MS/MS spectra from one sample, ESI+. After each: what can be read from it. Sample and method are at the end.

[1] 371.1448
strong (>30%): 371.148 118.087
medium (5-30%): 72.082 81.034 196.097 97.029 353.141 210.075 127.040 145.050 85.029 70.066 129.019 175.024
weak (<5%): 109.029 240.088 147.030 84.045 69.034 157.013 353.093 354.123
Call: Ranked ion formulas (unconfirmed): C16H23N2O8+, score 0.50. The first would be C16H22N2O8 as [M+H]+. Under C16H23N2O8+: assigned ions: 240.088 C11H14NO5+, 196.097 C10H14NO3+, 175.024 C6H7O6+, 157.013 C6H5O5+, 147.030 C5H7O5+, 145.050 C6H9O4+, 129.019 C5H5O4+, 127.040 C6H7O3+, 118.087 C5H12NO2+, 109.029 C6H5O2+, 97.029 C5H5O2+, 85.029 C4H5O2+, 84.045 C4H6NO+, 81.034 C5H5O+, 72.082 C4H10N+, 70.066 C4H8N+, 69.034 C4H5O+. RT 107 s.

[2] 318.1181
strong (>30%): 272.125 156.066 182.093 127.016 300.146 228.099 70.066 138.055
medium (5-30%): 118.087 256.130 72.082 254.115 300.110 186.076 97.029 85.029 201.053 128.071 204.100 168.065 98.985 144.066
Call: Precursor loses H2O to 300.110, C5H8O4 to 186.076, C6H10O5 to 156.066, C6H12O6 to 138.055. Fragments with one fitting formula: 156.066 C7H10NO3+, 144.066 C6H10NO3+, 138.055 C7H8NO2+, 128.071 C6H10NO2+, 118.087 C5H12NO2+, 97.029 C5H5O2+, 85.029 C4H5O2+, 72.082 C4H10N+, 70.066 C4H8N+. Often a marker: 70.066 (proline immonium); isomers are possible. RT 105 s.

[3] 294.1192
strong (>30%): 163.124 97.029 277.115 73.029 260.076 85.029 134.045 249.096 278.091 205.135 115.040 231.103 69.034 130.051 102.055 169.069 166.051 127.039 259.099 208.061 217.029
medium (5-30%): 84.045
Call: Best ion formula, uncertain: C11H20NO8+. RT 107 s.
Annotated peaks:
69.034 = C4H5O+
73.029 = C3H5O2+
84.045 = C4H6NO+
85.029 = C4H5O2+
97.029 = C5H5O2+
102.055 = C4H8NO2+
115.040 = C5H7O3+
127.039 = C6H7O3+
130.051 = C5H8NO3+
134.045 = C4H8NO4+
166.051 = C8H8NO3+
208.061 = C10H10NO4+

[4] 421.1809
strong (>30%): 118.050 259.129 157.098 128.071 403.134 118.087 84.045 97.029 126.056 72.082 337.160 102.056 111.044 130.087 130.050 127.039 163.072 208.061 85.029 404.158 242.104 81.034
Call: Precursor loses C6H10O5 to 259.129. Ranked ion formulas (unconfirmed): C17H29N2O10+, score 0.85. Under C17H29N2O10+: main product ions: 404.158 C17H26NO10+, 259.129 C11H19N2O5+, 242.104 C11H16NO5+, 208.061 C10H10NO4+, 163.072 C5H11N2O4+, 157.098 C7H13N2O2+, 130.087 C6H12NO2+, 130.050 C5H8NO3+, 128.071 C6H10NO2+, 127.039 C6H7O3+, 126.056 C6H8NO2+, 118.087 C5H12NO2+, 118.050 C4H8NO3+, 111.044 C6H7O2+, 102.056 C4H8NO2+, 97.029 C5H5O2+, 85.029 C4H5O2+, 84.045 C4H6NO+, 81.034 C5H5O+, 72.082 C4H10N+. RT 105 s.

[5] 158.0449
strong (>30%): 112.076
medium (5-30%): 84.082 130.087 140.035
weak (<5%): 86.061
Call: Fragments with one fitting formula: 140.035 C6H6NO3+. RT 105 s.

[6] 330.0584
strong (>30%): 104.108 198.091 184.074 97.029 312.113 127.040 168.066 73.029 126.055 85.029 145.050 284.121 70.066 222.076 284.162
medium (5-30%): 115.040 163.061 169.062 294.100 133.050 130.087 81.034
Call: Fragments with one fitting formula: 169.062 C7H9N2O3+, 163.061 C6H11O5+, 145.050 C6H9O4+, 133.050 C5H9O4+, 130.087 C6H12NO2+, 127.040 C6H7O3+, 126.055 C6H8NO2+, 115.040 C5H7O3+, 104.108 C5H14NO+, 97.029 C5H5O2+, 85.029 C4H5O2+, 73.029 C3H5O2+, 70.066 C4H8N+. Often a marker: 163.061 (hexose oxonium), 104.108 (choline), 70.066 (proline immonium); isomers are possible. RT 107 s.

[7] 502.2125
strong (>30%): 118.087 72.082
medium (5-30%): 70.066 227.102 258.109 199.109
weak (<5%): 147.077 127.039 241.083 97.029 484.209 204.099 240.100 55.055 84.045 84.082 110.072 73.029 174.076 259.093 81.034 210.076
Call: Fragments with one fitting formula: 118.087 C5H12NO2+, 72.082 C4H10N+, 70.066 C4H8N+. RT 106 s.

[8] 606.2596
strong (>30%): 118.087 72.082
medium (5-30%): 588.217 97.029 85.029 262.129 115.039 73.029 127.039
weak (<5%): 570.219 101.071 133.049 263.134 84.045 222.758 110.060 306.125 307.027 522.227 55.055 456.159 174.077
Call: Fragments with one fitting formula: 127.039 C6H7O3+, 118.087 C5H12NO2+, 115.039 C5H7O3+, 97.029 C5H5O2+, 85.029 C4H5O2+, 72.082 C4H10N+. RT 105 s.

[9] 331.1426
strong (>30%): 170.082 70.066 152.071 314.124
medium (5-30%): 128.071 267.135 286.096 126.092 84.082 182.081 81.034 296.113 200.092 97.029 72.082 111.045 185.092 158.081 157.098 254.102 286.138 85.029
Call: Fragments with one fitting formula: 170.082 C8H12NO3+, 157.098 C7H13N2O2+, 152.071 C8H10NO2+, 128.071 C6H10NO2+, 126.092 C7H12NO+, 111.045 C6H7O2+, 97.029 C5H5O2+, 85.029 C4H5O2+, 84.082 C5H10N+, 81.034 C5H5O+, 72.082 C4H10N+, 70.066 C4H8N+. Often a marker: 70.066 (proline immonium); isomers are possible. RT 105 s.

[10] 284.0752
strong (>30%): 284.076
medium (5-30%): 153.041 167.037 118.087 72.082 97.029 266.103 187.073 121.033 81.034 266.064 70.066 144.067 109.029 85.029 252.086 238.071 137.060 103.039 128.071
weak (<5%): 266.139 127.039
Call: Precursor loses CH2O2 to 238.071. Fragments with one fitting formula: 144.067 C6H10NO3+, 128.071 C6H10NO2+, 127.039 C6H7O3+, 118.087 C5H12NO2+, 109.029 C6H5O2+, 103.039 C4H7O3+, 97.029 C5H5O2+, 85.029 C4H5O2+, 81.034 C5H5O+, 72.082 C4H10N+, 70.066 C4H8N+. Often a marker: 70.066 (proline immonium); isomers are possible. RT 108 s.

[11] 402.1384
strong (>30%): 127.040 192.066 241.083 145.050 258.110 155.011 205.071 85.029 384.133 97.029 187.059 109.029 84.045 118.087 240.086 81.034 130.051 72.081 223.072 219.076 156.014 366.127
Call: Precursor loses C6H10O5 to 240.086. Fragments with one fitting formula: 130.051 C5H8NO3+, 127.040 C6H7O3+, 118.087 C5H12NO2+, 109.029 C6H5O2+, 97.029 C5H5O2+, 85.029 C4H5O2+, 84.045 C4H6NO+, 81.034 C5H5O+, 72.081 C4H10N+. Often a marker: 84.045 (glutamate or glutamine fragment); isomers are possible. RT 106 s.

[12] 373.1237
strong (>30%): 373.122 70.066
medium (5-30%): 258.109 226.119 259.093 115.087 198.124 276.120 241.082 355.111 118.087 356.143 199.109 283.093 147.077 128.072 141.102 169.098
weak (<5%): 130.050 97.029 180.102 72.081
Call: Precursor loses C5H8O4 to 241.082. Fragments with one fitting formula: 169.098 C8H13N2O2+, 147.077 C5H11N2O3+, 141.102 C7H13N2O+, 130.050 C5H8NO3+, 128.072 C6H10NO2+, 118.087 C5H12NO2+, 115.087 C5H11N2O+, 97.029 C5H5O2+, 72.081 C4H10N+, 70.066 C4H8N+. Often a marker: 70.066 (proline immonium); isomers are possible. RT 107 s.

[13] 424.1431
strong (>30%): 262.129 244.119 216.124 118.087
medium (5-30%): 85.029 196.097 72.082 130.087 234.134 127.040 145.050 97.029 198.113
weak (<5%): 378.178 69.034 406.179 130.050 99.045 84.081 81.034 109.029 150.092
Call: Fragments with one fitting formula: 145.050 C6H9O4+, 130.087 C6H12NO2+, 127.040 C6H7O3+, 118.087 C5H12NO2+, 97.029 C5H5O2+, 85.029 C4H5O2+, 72.082 C4H10N+. Ranked ion formulas (unconfirmed): C20H26NO7S+, score 0.20. RT 106 s.

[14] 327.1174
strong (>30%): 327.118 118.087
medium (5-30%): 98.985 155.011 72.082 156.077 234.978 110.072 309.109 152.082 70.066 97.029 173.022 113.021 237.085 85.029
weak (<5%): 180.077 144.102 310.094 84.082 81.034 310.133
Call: Precursor loses H2O to 309.109. Fragments with one fitting formula: 156.077 C6H10N3O2+, 144.102 C7H14NO2+, 118.087 C5H12NO2+, 110.072 C5H8N3+, 97.029 C5H5O2+, 85.029 C4H5O2+, 84.082 C5H10N+, 81.034 C5H5O+, 72.082 C4H10N+, 70.066 C4H8N+. Often a marker: 110.072 (histidine immonium), 70.066 (proline immonium); isomers are possible. Ranked ion formulas (unconfirmed): C13H16N6NaO3+, score 0.24. RT 106 s.

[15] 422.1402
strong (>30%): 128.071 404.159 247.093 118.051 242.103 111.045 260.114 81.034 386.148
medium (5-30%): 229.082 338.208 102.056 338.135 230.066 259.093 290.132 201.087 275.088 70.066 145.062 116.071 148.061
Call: Likely formula C15H23N3O11 ([M+H]+, ion C15H24N3O11+). RT 107 s.
Annotated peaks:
70.066 = C4H8N+
81.034 = C5H5O+
102.056 = C4H8NO2+
111.045 = C6H7O2+
116.071 = C5H10NO2+
118.051 = C4H8NO3+
128.071 = C6H10NO2+
145.062 = C5H9N2O3+
148.061 = C5H10NO4+
201.087 = C8H13N2O4+
229.082 = C9H13N2O5+
230.066 = C9H12NO6+
242.103 = C11H16NO5+
247.093 = C9H15N2O6+
259.093 = C10H15N2O6+
260.114 = C11H18NO6+
275.088 = C10H15N2O7+

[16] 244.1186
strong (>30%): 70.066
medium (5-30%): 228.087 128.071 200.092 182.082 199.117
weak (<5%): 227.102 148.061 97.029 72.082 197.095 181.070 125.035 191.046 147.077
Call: Fragments with one fitting formula: 128.071 C6H10NO2+, 70.066 C4H8N+. Often a marker: 70.066 (proline immonium); isomers are possible. Ranked ion formulas (unconfirmed): C11H18NO5+, score 0.33. RT 105 s.

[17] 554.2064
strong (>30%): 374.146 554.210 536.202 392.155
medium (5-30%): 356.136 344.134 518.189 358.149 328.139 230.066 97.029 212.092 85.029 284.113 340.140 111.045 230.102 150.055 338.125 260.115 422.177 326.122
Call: Precursor loses C6H10O5 to 392.155, C6H12O6 to 374.146. Fragments with one fitting formula: 150.055 C8H8NO2+, 111.045 C6H7O2+, 97.029 C5H5O2+, 85.029 C4H5O2+. RT 105 s.

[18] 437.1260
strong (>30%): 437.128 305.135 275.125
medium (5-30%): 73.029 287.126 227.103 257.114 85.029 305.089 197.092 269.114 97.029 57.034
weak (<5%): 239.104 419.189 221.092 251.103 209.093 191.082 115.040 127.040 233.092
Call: Fragments with one fitting formula: 97.029 C5H5O2+, 85.029 C4H5O2+, 73.029 C3H5O2+. RT 105 s.

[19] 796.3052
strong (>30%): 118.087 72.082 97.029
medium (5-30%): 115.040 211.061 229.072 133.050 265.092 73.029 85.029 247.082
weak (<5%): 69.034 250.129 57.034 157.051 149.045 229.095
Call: Fragments with one fitting formula: 133.050 C5H9O4+, 118.087 C5H12NO2+, 115.040 C5H7O3+, 97.029 C5H5O2+, 85.029 C4H5O2+, 73.029 C3H5O2+, 72.082 C4H10N+. RT 104 s.

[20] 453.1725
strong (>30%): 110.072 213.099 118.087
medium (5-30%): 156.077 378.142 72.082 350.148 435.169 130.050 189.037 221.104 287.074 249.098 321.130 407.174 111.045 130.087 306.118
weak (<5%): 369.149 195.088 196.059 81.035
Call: Likely formula C18H24N6O8 ([M+H]+, ion C18H25N6O8+). Class: Polypeptides. RT 108 s.
Annotated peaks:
72.082 = C4H10N+
81.035 = C5H5O+
110.072 = C5H8N3+
111.045 = C6H7O2+
118.087 = C5H12NO2+
130.050 = C5H8NO3+
130.087 = C6H12NO2+
156.077 = C6H10N3O2+
195.088 = C8H11N4O2+
213.099 = C8H13N4O3+
221.104 = C10H13N4O2+
249.098 = C10H17O7+
287.074 = C8H11N6O6+
321.130 = C12H21N2O8+
350.148 = C15H20N5O5+
378.142 = C16H20N5O6+
Ranked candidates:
O=C(O)CCC(NC(=O)C1CCC(=O)N1)C(=O)NC(Cc1cnc[nH]1)C(=O)NCC(=O)O as [M+H]+ (in silico) (0.17)
NC(CCC(=O)O)C(=O)NC(CCC(=O)O)C(=O)NC(Cc1cnc[nH]1)C(=O)NCC(=O)O as [M+H-H2O]+ (in silico) (0.03)
something else (0.80)

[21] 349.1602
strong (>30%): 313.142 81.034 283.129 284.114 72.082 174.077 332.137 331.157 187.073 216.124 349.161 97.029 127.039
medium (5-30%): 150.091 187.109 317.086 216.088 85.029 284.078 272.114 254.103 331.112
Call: Best ion formula, uncertain: C14H25N2O8+. Another ion of the same compound would help confirm this. RT 108 s.
Annotated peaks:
72.082 = C4H10N+
81.034 = C5H5O+
85.029 = C4H5O2+
97.029 = C5H5O2+
127.039 = C6H7O3+
150.091 = C9H12NO+
174.077 = C7H12NO4+
187.073 = C7H11N2O4+
187.109 = C8H15N2O3+
216.088 = C9H14NO5+
216.124 = C10H18NO4+
254.103 = C12H16NO5+
272.114 = C12H18NO6+
284.114 = C13H18NO6+
313.142 = C14H21N2O6+
349.161 = C14H25N2O8+ precursor

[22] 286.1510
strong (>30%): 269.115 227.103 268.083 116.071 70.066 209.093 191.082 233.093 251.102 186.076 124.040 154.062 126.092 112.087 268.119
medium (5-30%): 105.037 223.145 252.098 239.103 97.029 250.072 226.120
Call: Fragments with one fitting formula: 154.062 C6H8N3O2+, 112.087 C5H10N3+, 70.066 C4H8N+. Often a marker: 70.066 (proline immonium); isomers are possible. RT 105 s.

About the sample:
Source given for the study: cereal vinegar sediment (food)
Acquired on: Q Exactive HF-X
This injection: material: cereal vinegar sediment; extract: 80% methanol; method: positive mode, HSS T3, Q Exactive HF-X
Title: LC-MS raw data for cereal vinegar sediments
